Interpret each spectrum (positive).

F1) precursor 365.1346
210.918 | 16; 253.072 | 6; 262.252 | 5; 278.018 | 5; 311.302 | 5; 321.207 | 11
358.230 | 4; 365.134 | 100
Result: The ion is C20H22NaO5+. Another ion of the same compound would help confirm this. Elutes at 48 s.

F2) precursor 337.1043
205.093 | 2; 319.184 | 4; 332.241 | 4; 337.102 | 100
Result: Best ion formula, uncertain: C18H18NaO5+. Another ion of the same compound would help confirm this. Elutes at 56 s.

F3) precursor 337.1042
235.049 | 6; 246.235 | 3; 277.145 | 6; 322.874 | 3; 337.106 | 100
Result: The ion is C18H18NaO5+. Another ion of the same compound would help confirm this. Elutes at 69 s.

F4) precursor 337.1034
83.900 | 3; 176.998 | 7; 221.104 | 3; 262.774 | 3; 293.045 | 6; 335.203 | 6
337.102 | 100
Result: The ion is C18H18NaO5+. Another ion of the same compound would help confirm this. Elutes at 71 s.

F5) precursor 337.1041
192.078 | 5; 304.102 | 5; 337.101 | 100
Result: [M+Na]+ of C18H18O5, probably Diethylene glycol dibenzoate, O=C(OCCOCCOC(=O)c1ccccc1)c1ccccc1. Another ion of the same compound would help confirm this. (p = 0.78). Elutes at 95 s.

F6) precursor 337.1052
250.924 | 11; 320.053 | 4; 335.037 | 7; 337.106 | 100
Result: Best ion formula, uncertain: C20H17O5+. Elutes at 96 s.

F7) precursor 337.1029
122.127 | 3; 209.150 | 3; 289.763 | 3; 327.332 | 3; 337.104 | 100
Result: The ion is C18H18NaO5+. Another ion of the same compound would help confirm this. Elutes at 100 s.

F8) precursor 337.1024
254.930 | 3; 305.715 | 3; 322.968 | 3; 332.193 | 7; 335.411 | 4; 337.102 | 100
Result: The ion is C18H18NaO5+. Another ion of the same compound would help confirm this. Elutes at 100 s.

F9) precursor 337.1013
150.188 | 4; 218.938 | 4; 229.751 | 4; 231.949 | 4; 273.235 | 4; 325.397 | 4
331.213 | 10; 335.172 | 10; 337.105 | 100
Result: The ion is C18H18NaO5+. Another ion of the same compound would help confirm this. Elutes at 101 s.

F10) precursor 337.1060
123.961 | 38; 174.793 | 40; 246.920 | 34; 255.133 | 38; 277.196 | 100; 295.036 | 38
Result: Best ion formula, uncertain: C18H18NaO5+. Another ion of the same compound would help confirm this. Elutes at 116 s.

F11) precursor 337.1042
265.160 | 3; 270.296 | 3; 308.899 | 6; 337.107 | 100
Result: Best ion formula, uncertain: C18H18NaO5+. Another ion of the same compound would help confirm this. Elutes at 119 s.

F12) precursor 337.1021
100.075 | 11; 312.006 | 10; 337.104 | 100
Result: Best ion formula, uncertain: C18H18NaO5+. Another ion of the same compound would help confirm this. Elutes at 124 s.

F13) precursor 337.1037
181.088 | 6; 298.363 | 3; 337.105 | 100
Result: The ion is C18H18NaO5+. Another ion of the same compound would help confirm this. Elutes at 126 s.

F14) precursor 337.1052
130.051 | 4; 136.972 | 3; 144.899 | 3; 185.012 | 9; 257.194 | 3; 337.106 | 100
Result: Best ion formula, uncertain: C18H18NaO5+. Another ion of the same compound would help confirm this. Elutes at 127 s.

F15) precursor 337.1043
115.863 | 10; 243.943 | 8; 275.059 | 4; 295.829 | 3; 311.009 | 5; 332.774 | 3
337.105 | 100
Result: Best ion formula, uncertain: C18H18NaO5+. Another ion of the same compound would help confirm this. Elutes at 138 s.

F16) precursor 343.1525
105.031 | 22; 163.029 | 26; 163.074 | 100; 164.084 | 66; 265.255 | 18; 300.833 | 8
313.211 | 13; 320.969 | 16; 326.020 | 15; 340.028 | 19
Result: [M+H]+ of C20H22O5, probably Di(propylene glycol) dibenzoate, CC(COCC(C)OC(=O)c1ccccc1)OC(=O)c1ccccc1. A better scan would help confirm this. (p = 0.74). Elutes at 155 s.
Ranked candidates for C20H22O5 [M+H]+: Di(propylene glycol) dibenzoate, CC(COCC(C)OC(=O)c1ccccc1)OC(=O)c1ccccc1, p=0.74 | 2-(2-benzoyloxypropoxy)propyl benzoate, CC(COC(=O)c1ccccc1)OCC(C)OC(=O)c1ccccc1, p=0.04 | other, p=0.22
Peaks: 163.074 C10H11O2+ from *CC(C)OC(=O)c1ccccc1

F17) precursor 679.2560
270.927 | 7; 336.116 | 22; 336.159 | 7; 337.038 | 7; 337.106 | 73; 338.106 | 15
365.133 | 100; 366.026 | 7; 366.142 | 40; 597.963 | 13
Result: Formula candidates: C33H43O15+ (score 0.37, explains 72%). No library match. Elutes at 323 s.

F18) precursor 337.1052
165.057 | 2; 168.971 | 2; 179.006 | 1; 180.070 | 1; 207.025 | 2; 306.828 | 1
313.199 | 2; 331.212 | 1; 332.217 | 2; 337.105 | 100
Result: The ion is C18H18NaO5+. Another ion of the same compound would help confirm this. Elutes at 336 s.

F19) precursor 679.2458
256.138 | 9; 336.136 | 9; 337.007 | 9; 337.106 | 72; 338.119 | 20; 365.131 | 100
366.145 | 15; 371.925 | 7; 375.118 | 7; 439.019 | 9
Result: Best ion formula, uncertain: C38H40NaO10+. Another ion of the same compound would help confirm this. (p = 0.60). Elutes at 356 s.

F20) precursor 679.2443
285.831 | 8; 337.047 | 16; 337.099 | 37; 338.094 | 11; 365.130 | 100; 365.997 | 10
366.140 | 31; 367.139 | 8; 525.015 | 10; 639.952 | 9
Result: Formula candidates: C29H43O18+ (score 0.22, explains 69%). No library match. Elutes at 404 s.

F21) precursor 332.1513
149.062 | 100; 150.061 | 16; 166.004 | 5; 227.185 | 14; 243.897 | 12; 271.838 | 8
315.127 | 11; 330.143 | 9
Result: Best ion formula, uncertain: C18H22NO5+. A better scan would help confirm this. Some main peaks are unassigned, so the spectrum may be mixed. Elutes at 410 s.

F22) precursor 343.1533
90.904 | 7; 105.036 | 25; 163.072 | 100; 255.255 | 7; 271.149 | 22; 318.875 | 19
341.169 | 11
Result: The ion is C20H23O5+. A better scan would help confirm this. Some main peaks are unassigned, so the spectrum may be mixed. Elutes at 416 s.

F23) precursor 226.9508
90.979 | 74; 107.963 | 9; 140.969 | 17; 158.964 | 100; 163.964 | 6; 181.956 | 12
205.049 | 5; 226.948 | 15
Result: Likely inorganic or metal-containing ion. (p = 0.80). Elutes at 594 s.

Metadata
MS platform: maXis
Sample metadata: method: reverse phase C18, positive ESI, maXis II; run type: pooled QC
Data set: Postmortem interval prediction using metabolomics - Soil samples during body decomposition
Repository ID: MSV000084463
